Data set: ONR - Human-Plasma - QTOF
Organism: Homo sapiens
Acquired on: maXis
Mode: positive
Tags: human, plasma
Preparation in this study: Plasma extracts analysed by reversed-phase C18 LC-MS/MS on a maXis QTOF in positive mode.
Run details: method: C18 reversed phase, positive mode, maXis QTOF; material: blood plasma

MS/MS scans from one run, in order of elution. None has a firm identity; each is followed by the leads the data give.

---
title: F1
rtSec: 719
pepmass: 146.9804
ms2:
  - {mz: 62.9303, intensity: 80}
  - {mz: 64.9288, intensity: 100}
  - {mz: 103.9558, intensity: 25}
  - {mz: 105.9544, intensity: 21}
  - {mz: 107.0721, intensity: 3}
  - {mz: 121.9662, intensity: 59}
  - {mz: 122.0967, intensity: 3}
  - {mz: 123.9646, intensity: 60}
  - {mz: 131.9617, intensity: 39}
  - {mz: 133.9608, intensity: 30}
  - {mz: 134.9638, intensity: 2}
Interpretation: Reads as inorganic or metal-containing ion. Estimated probability 0.80.

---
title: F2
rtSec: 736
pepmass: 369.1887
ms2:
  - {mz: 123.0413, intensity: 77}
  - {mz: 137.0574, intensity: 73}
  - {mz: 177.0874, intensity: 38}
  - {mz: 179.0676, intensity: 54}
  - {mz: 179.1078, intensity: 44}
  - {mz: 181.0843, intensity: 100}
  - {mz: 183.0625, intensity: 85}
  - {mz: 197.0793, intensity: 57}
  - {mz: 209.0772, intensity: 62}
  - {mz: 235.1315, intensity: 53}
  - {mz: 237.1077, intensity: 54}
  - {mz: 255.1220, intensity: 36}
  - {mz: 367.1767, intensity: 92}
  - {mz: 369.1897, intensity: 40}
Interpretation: Likely formula C17H30O7 ([M+Na]+, ion C17H30NaO7+). A better scan would help confirm this. Estimated probability 0.71.
Fragment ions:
123.0413 C5H8NaO2+
137.0574 C6H10NaO2+
179.0676 C8H12NaO3+ (C9H18O4 lost)
179.1078 C11H15O2+ (C6H15NaO5 lost)
181.0843 C8H14NaO3+ (C9H16O4 lost)
183.0625 C7H12NaO4+ (C10H18O3 lost)
197.0793 C8H14NaO4+ (C9H16O3 lost)
235.1315 C12H20NaO3+ (C5H10O4 lost)
369.1897 C17H30NaO7+ (precursor)

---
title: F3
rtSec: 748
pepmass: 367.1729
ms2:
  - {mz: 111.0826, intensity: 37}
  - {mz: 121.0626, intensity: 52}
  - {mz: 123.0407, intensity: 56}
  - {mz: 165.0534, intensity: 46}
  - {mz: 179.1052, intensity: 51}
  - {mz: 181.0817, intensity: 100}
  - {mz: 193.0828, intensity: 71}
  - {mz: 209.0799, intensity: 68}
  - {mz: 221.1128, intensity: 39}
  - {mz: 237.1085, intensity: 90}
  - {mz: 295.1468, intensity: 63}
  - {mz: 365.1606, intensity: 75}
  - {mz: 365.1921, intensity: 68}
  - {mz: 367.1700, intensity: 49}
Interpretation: Ion formula probably C17H28NaO7+. The call may need more than this one scan.

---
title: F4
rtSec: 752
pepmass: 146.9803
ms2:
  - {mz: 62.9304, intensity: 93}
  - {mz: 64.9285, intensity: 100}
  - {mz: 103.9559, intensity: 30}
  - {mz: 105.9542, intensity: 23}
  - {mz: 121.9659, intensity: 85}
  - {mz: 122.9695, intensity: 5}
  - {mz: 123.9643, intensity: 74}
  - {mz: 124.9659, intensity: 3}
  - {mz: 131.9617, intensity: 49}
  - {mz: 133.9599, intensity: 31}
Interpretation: Reads as inorganic or metal-containing ion. Estimated probability 0.80.

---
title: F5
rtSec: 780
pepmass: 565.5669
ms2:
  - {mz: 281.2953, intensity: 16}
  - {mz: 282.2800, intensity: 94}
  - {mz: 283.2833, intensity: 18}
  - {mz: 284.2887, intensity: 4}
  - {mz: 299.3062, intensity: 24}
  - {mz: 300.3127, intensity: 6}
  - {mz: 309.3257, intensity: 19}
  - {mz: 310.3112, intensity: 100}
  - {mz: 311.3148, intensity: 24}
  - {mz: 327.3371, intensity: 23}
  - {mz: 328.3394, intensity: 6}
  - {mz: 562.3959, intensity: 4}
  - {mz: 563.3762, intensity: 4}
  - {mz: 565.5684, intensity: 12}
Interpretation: Tentatively N-[2-(hexadecanoylamino)ethyl]octadecanamide, CCCCCCCCCCCCCCCCCC(=O)NCCNC(=O)CCCCCCCCCCCCCCC or a related isomer (C36H72N2O2, [M+H]+). Class: Fatty Acyls. Estimated probability 0.58.
Candidates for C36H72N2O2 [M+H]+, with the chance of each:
N-[2-(hexadecanoylamino)ethyl]octadecanamide, CCCCCCCCCCCCCCCCCC(=O)NCCNC(=O)CCCCCCCCCCCCCCC, p=0.58
not listed, p=0.42
Fragment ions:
281.2953 C18H37N2+
282.2800 C18H36NO+
299.3062 C18H39N2O+
310.3112 C20H40NO+
327.3371 C20H43N2O+
565.5684 C36H73N2O2+ (precursor)

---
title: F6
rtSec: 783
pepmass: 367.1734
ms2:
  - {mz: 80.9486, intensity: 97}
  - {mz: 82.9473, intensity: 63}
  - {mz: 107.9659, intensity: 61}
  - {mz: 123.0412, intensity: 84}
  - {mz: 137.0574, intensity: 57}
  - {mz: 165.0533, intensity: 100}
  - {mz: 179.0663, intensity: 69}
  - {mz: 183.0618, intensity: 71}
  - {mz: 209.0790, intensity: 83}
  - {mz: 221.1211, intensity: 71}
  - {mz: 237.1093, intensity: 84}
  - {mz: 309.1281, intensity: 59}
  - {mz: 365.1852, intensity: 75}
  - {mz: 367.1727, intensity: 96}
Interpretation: Ion formula probably C17H28NaO7+. A better scan would help confirm this.

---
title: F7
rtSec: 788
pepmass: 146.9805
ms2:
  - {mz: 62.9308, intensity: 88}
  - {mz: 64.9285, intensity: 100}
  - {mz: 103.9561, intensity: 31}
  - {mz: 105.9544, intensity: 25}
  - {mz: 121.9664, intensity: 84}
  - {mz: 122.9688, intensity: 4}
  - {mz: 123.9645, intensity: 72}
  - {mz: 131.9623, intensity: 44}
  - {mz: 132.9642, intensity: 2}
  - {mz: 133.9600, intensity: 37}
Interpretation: Reads as inorganic or metal-containing ion. Estimated probability 0.80.

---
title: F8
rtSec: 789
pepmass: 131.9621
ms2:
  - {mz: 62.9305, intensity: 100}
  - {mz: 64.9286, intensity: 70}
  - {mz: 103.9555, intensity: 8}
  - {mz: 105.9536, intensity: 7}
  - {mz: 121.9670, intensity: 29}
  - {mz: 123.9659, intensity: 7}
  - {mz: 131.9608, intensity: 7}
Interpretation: Reads as inorganic or metal-containing ion. Estimated probability 0.80.

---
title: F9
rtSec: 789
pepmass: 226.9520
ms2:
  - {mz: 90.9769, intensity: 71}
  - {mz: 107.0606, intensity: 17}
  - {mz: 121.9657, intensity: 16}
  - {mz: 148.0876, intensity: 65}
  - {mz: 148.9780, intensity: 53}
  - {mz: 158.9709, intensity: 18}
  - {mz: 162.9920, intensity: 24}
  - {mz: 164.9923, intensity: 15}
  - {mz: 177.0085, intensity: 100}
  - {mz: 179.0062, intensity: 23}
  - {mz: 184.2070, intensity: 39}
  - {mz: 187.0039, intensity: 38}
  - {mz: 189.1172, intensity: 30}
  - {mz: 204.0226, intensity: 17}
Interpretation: Probably not a sample metabolite as such: salt cluster ion, C3HO4F3Na3+. A better scan would help confirm this. Estimated probability 0.92.

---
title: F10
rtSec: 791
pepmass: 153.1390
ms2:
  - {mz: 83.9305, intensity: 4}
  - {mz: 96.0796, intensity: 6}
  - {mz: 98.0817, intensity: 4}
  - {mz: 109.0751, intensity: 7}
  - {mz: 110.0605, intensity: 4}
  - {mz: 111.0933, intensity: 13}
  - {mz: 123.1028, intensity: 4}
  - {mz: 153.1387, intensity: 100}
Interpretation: The ion is C9H17N2+. A better scan would help confirm this.

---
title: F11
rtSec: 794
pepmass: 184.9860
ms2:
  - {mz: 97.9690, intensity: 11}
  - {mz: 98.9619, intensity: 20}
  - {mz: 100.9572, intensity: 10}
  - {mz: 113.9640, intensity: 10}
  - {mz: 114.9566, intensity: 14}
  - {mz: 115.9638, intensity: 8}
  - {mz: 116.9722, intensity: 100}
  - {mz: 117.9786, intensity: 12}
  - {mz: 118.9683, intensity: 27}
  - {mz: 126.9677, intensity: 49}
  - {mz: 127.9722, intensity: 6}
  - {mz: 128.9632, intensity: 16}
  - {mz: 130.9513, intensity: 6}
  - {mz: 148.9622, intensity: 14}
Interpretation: Reads as inorganic or metal-containing ion. Estimated probability 0.80.

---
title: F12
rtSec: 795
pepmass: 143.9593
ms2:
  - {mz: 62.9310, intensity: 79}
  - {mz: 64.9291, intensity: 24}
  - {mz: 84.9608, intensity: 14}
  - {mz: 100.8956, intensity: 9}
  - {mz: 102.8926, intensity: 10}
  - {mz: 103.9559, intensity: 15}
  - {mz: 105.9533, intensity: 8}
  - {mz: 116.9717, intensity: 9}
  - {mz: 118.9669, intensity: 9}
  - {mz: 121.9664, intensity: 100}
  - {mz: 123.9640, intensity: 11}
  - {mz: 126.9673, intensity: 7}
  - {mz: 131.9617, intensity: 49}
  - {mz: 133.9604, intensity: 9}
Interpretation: Reads as inorganic or metal-containing ion. Estimated probability 0.80.

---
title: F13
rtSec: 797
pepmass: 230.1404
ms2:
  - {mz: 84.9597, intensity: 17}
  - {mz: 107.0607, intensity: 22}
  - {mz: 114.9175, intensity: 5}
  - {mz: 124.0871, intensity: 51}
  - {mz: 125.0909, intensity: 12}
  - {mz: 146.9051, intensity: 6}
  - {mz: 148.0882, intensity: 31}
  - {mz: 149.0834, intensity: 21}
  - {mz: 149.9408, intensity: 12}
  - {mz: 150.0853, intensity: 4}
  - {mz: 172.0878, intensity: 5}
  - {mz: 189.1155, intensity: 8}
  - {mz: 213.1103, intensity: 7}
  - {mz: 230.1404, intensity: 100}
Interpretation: Ion formula probably C12H16N5+. The call may need more than this one scan.

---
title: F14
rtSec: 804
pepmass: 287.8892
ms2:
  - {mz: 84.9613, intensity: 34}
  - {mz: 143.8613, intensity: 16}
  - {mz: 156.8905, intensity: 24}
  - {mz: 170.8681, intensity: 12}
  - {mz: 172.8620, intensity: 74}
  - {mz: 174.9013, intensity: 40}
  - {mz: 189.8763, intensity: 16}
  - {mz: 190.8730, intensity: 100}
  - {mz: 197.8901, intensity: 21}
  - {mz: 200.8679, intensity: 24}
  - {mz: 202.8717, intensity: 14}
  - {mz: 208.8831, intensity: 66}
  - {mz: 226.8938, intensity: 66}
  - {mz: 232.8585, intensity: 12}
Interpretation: Reads as inorganic or metal-containing ion. Estimated probability 0.80.

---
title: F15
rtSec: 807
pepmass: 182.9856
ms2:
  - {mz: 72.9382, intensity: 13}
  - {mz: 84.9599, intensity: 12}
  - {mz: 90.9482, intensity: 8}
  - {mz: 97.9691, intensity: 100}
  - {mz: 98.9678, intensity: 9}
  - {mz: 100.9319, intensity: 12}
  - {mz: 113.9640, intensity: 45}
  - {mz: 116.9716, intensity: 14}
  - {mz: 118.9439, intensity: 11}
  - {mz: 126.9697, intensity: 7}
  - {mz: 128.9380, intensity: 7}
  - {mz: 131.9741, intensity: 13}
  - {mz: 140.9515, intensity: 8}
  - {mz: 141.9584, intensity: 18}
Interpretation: Reads as inorganic or metal-containing ion. Estimated probability 0.80.

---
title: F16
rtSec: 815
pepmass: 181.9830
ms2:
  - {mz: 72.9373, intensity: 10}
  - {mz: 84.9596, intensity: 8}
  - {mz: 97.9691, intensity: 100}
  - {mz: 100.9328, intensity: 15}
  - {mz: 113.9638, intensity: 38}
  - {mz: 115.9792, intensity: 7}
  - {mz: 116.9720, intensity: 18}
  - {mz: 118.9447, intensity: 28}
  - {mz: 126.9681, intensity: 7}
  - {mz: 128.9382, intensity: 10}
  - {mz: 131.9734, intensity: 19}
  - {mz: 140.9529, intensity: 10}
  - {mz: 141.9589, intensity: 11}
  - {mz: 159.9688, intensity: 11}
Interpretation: Reads as inorganic or metal-containing ion. Estimated probability 0.80.

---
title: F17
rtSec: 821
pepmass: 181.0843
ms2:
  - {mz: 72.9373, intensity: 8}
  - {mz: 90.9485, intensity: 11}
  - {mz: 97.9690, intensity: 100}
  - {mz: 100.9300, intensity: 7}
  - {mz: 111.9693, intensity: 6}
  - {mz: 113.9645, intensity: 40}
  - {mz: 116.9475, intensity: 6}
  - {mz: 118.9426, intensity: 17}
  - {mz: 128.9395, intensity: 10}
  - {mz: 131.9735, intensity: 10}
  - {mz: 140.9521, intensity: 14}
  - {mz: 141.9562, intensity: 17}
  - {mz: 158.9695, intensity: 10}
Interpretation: Reads as inorganic or metal-containing ion. Estimated probability 0.80.
